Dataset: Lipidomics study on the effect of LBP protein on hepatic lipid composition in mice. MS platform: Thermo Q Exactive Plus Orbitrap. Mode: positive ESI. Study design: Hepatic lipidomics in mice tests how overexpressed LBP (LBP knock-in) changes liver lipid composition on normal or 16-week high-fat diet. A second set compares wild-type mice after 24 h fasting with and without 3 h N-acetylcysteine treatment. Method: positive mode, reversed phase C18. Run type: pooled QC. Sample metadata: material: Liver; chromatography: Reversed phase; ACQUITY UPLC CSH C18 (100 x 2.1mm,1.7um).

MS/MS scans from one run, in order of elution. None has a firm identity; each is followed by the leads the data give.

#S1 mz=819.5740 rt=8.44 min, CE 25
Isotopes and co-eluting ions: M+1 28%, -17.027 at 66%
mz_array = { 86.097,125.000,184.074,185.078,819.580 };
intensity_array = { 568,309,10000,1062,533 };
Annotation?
Tentatively CCC=CCC=CCC=CCCCCCCCC(=O)OC(COC(=O)CCCCCC=CCC=CCC=CCC=CCCCCC)COP(=O)(O)OCCN(C)C or a related isomer (C47H80NO8P, [M+H]+). Likely class: Glycerophospholipids. What was isolated is the M+1 isotope of that ion. Confidence 0.52.

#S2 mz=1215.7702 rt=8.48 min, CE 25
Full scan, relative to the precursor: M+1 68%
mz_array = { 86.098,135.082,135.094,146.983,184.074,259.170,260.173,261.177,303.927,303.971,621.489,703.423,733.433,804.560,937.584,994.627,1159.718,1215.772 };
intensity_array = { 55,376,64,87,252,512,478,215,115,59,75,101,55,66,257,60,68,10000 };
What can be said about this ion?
Fragments with one fitting formula: 135.082 C9H11O+, 86.098 C5H12N+. No confident formula. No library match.

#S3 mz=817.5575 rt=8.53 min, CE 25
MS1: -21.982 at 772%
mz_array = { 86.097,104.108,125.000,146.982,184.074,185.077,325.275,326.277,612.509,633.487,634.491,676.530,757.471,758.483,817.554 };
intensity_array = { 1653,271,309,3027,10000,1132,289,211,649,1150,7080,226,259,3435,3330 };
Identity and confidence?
Tentative composition C45H80NNaO8P+. Likely class: Glycerophospholipids. What was isolated is the M+1 isotope of that ion. Confidence 0.82.

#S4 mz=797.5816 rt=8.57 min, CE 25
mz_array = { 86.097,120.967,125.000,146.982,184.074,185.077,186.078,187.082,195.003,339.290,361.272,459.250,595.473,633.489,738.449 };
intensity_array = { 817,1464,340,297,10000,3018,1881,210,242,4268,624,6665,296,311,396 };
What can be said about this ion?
Ion formula C44H82N2O8P+; adduct and structure open. Another ion of the same compound would help confirm this. The spectrum may be mixed.

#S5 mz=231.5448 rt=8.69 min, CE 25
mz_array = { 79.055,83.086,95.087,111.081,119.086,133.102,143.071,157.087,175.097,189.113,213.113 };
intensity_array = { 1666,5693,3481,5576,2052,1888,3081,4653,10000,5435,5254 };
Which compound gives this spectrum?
No confident formula. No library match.

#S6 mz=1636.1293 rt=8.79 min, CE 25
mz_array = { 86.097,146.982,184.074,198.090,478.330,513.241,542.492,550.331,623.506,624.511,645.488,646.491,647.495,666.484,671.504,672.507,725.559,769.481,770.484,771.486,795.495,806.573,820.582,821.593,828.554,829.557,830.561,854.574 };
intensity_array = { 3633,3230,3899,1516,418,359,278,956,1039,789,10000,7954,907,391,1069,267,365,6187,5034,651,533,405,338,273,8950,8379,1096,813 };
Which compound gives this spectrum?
Tentative composition C94H161N2O16P2+. Another ion of the same compound would help confirm this. Some main peaks are unassigned, so the spectrum may be mixed.

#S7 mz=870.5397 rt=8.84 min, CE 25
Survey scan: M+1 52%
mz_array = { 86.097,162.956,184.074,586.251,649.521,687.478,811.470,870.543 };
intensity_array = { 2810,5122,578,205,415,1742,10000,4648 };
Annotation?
Precursor loses C3H9N to 811.470. Fragments with one fitting formula: 86.097 C5H12N+. No confident formula. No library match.

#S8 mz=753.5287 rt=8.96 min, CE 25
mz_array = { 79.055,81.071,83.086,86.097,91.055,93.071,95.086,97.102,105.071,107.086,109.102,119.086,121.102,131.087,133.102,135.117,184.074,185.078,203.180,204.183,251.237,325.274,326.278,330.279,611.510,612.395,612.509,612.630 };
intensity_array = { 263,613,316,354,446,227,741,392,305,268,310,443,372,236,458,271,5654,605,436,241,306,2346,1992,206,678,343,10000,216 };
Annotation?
Precursor loses C2H8NO4P to 612.509. Ion formula C42H75NO8P+; adduct and structure open. Likely class: Glycerophospholipids. What was isolated is the M+1 isotope of that ion. Confidence 0.98.

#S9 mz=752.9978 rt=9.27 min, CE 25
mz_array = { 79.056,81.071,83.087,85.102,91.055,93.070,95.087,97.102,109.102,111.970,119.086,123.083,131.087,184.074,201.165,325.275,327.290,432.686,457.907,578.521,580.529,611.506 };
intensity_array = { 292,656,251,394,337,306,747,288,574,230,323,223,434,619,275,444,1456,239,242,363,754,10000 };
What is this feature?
Fragments with one fitting formula: 109.102 C8H13+, 95.087 C7H11+, 81.071 C6H9+. No confident formula. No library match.

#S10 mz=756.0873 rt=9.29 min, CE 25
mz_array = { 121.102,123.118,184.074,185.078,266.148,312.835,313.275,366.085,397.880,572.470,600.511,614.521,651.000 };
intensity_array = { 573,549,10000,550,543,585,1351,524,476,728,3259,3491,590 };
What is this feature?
Fragments with one fitting formula: 123.118 C9H15+, 121.102 C9H13+. No confident formula. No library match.

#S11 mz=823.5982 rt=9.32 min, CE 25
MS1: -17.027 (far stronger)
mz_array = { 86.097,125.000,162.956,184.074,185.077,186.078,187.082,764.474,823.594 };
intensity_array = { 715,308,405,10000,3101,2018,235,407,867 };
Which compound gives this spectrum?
Fragments: 184.074 C5H15NO4P+, 86.097 C5H12N+. Probably PC 38:6, C46H80NO8P, as [M+NH4]+. Confidence 0.83.

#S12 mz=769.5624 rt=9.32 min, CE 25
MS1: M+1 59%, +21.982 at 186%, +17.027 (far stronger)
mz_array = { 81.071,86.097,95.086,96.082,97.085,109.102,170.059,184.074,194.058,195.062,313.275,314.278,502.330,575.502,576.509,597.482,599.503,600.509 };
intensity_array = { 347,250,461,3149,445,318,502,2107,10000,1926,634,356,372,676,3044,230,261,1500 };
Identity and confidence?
Tentative composition C43H79NO8P+. What was isolated is the M+1 isotope of that ion. Confidence 0.78.

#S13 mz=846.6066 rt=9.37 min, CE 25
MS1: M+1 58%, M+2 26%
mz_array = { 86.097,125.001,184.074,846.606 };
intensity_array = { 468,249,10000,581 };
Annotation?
Fragments: 184.074 C5H15NO4P+, 86.097 C5H12N+. Likely formula C49H84NO8P ([M+H]+, ion C49H85NO8P+). Likely class: Glycerophospholipids. Confidence 0.81.

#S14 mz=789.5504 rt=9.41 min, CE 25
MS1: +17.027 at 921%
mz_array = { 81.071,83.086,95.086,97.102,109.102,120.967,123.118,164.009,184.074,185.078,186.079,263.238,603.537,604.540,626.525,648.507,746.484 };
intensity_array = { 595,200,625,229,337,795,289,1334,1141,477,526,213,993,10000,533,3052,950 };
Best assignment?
Probably PS 36:2, C42H78NO10P, as [M+H]+. What was isolated is the M+1 isotope of that ion. Confidence 0.89.

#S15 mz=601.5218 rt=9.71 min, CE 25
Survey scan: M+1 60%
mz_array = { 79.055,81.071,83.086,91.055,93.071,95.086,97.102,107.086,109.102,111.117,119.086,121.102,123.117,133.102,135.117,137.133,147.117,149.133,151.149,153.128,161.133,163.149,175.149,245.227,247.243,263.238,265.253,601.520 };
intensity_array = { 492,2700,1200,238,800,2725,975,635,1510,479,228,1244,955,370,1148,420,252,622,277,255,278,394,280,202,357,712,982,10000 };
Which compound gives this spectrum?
Fragments with one fitting formula: 135.117 C10H15+, 123.117 C9H15+, 121.102 C9H13+, 109.102 C8H13+, 97.102 C7H13+, 95.086 C7H11+, 83.086 C6H11+, 81.071 C6H9+. No confident formula. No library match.
